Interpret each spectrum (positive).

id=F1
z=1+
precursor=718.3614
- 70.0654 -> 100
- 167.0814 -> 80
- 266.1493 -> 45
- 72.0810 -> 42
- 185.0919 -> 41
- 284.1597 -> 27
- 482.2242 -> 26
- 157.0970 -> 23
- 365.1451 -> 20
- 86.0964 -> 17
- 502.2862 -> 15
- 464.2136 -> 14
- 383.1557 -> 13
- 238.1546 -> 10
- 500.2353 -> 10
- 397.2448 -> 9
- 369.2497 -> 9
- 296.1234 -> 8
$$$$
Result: Likely formula C30H51N7O13 ([M+H]+, ion C30H52N7O13+). Likely class: Polypeptides. Retention time: 2.3 min.
Fragment ions: m/z 397.2448 C19H33N4O5+; m/z 296.1234 C13H18N3O5+; m/z 284.1597 C13H22N3O4+; m/z 266.1493 C13H20N3O3+; m/z 238.1546 C12H20N3O2+; m/z 185.0919 C8H13N2O3+; m/z 167.0814 C8H11N2O2+; m/z 157.0970 C7H13N2O2+; m/z 86.0964 C5H12N+; m/z 72.0810 C4H10N+; m/z 70.0654 C4H8N+

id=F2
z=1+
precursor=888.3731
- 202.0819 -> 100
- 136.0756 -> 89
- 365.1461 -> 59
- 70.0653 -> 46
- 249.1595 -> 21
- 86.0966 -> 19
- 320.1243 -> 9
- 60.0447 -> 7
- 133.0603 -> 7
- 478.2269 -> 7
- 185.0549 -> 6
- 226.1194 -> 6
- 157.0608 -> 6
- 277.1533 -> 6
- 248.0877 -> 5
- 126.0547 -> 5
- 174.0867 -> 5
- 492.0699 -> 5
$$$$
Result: Likely formula C39H53N9O15 ([M+H]+, ion C39H54N9O15+). Retention time: 2.6 min.
Fragment ions: m/z 492.0699 C12H14N9O13+; m/z 249.1595 C14H21N2O2+; m/z 202.0819 C7H12N3O4+; m/z 185.0549 C7H9N2O4+; m/z 174.0867 C6H12N3O3+; m/z 157.0608 C6H9N2O3+; m/z 136.0756 C8H10NO+; m/z 133.0603 C4H9N2O3+; m/z 126.0547 C6H8NO2+; m/z 86.0966 C5H12N+; m/z 70.0653 C4H8N+; m/z 60.0447 C2H6NO+

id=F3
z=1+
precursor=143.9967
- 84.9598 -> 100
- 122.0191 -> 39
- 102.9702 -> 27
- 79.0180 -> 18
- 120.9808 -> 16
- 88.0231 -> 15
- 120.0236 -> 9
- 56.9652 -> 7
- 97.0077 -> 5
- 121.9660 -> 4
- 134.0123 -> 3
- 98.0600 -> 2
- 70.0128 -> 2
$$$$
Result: Reads as inorganic or metal-containing ion. This scan alone may not settle the call. Retention time: 2.5 min.

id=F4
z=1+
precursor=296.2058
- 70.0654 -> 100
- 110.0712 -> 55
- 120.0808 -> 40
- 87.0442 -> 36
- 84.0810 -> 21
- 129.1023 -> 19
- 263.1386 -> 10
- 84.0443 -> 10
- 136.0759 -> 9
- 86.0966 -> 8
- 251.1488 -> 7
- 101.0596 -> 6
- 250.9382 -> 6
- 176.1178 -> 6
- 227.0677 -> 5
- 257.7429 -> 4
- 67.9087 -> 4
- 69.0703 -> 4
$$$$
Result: Tentative composition C13H30NO6+. This scan alone may not settle the call. Retention time: 2.5 min.
Fragment ions: m/z 251.1488 C11H23O6+ (loss of C2H7N); m/z 101.0596 C5H9O2+ (loss of C8H21NO4); m/z 87.0442 C4H7O2+

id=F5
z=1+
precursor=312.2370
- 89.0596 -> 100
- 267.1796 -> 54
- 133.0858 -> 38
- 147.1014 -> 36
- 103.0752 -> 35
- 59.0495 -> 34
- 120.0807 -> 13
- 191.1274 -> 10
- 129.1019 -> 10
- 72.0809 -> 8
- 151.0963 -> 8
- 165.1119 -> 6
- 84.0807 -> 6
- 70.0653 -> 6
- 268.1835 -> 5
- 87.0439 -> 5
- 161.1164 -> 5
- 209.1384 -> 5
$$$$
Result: Tentative composition C14H34NO6+. This spectrum alone may not be enough to confirm it. Retention time: 2.3 min.
Fragment ions: m/z 267.1796 C12H27O6+ (loss of C2H7N); m/z 209.1384 C9H21O5+ (loss of C5H13NO); m/z 165.1119 C7H17O4+ (loss of C7H17NO2); m/z 161.1164 C8H17O3+ (loss of C6H17NO3); m/z 151.0963 C6H15O4+ (loss of C8H19NO2); m/z 147.1014 C7H15O3+ (loss of C7H19NO3); m/z 133.0858 C6H13O3+ (loss of C8H21NO3); m/z 103.0752 C5H11O2+; m/z 89.0596 C4H9O2+; m/z 87.0439 C4H7O2+; m/z 59.0495 C3H7O+

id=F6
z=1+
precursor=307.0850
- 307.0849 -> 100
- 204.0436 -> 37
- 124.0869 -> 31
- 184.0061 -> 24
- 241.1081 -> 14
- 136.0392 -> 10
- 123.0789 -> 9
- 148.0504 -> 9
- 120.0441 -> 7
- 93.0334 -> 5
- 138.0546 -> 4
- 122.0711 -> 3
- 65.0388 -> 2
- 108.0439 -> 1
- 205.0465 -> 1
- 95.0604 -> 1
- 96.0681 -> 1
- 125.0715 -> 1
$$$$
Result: Likely Cc1cc(C)nc(NS(=O)(=O)c2ccc(NC=O)cc2)n1 (C13H14N4O3S, [M+H]+). Likely class: Benzene and substituted derivatives. Retention time: 2.4 min.
Chance of each structure for C13H14N4O3S [M+H]+: Cc1cc(C)nc(NS(=O)(=O)c2ccc(NC=O)cc2)n1 0.73; none of these 0.27
Fragment ions: m/z 307.0849 C13H15N4O3S+ precursor; m/z 241.1081 C13H13N4O+ (loss of H2O2S); m/z 204.0436 C6H10N3O3S+ (loss of C7H5N); m/z 184.0061 C7H6NO3S+ (piece *S(=O)(=O)c1ccc(NC=O)cc1); m/z 148.0504 C7H6N3O+ (loss of C6H9NO2S); m/z 138.0546 C7H8NO2+ (loss of C6H7N3OS); m/z 136.0392 C7H6NO2+ (loss of C6H9N3OS); m/z 124.0869 C6H10N3+ (piece *Nc1nc(C)cc(C)n1); m/z 123.0789 C6H9N3+•; m/z 122.0711 C6H8N3+ (piece *Nc1nc(C)cc(C)n1); m/z 120.0441 C7H6NO+ (piece *c1ccc(NC=O)cc1); m/z 93.0334 C6H5O+; m/z 65.0388 C5H5+

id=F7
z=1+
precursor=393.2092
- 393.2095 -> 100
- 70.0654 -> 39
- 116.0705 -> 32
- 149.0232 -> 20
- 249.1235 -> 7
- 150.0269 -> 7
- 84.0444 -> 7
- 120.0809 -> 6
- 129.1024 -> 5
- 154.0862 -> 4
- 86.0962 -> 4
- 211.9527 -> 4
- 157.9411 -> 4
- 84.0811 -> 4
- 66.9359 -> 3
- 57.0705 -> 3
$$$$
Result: Fragments with one fitting formula: 154.0862 C8H12NO2+, 129.1024 C6H13N2O+, 120.0809 C8H10N+, 116.0705 C5H10NO2+, 86.0962 C5H12N+, 84.0811 C5H10N+, 84.0444 C4H6NO+, 70.0654 C4H8N+, 57.0705 C4H9+. Commonly read as 120.0809 (phenylalanine immonium), 84.0444 (glutamate or glutamine fragment), 70.0654 (proline immonium), though other structures fit. Retention time: 2.5 min.

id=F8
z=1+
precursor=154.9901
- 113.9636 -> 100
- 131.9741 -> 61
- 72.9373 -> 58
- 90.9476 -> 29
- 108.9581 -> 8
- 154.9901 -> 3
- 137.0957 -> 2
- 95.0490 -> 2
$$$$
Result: Reads as inorganic or metal-containing ion. Retention time: 2.4 min.

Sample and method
Organism: Homo sapiens
Acquired on: Q Exactive
Preparation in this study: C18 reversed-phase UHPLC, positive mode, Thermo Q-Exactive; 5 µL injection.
Sample: time: 10:00; method: C18 reversed-phase, positive mode, Q Exactive
Data set: SEED - - part 1 Jan 2018
MassIVE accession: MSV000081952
